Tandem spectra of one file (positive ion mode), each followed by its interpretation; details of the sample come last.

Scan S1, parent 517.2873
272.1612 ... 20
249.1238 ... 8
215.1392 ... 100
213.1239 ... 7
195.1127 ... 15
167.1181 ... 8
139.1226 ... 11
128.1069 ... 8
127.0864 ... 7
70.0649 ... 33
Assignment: Low-mass fragments fit 139.1226 C8H15N2+, 128.1069 C7H14NO+, 70.0649 C4H8N+. Often a marker: 70.0649 (proline immonium); isomers are possible. Elutes at 3.7 min.

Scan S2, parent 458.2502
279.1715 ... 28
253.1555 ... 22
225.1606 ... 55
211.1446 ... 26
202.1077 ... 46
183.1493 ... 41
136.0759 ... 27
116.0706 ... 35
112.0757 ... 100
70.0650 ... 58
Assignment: Low-mass fragments fit 116.0706 C5H10NO2+, 112.0757 C6H10NO+, 70.0650 C4H8N+. Often a marker: 70.0650 (proline immonium); isomers are possible. Formula candidates: C21H36N3O8+ (score 0.72, explains 94%). The first would be C21H35N3O8 as [M+H]+. Elutes at 3.6 min.

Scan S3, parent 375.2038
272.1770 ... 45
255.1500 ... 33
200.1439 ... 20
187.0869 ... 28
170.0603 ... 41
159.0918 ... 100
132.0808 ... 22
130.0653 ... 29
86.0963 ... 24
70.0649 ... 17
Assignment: [M+H]+ of C19H26N4O4; a weak lead is CCC(C)C(NC(=O)C(N)Cc1c[nH]c2ccccc12)C(=O)NCC(=O)O or something close to it. Elutes at 3.6 min.

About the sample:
Organism or sample type: Burkholderia
Instrument: Orbitrap ID-X
Study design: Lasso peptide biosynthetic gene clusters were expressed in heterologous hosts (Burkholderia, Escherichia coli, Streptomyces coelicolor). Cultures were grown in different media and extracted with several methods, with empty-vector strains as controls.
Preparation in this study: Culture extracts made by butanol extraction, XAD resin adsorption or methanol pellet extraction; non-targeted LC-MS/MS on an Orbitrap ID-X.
Medium: M20
Extract: butanol
Method: Orbitrap ID-X LC-MS/MS
Project: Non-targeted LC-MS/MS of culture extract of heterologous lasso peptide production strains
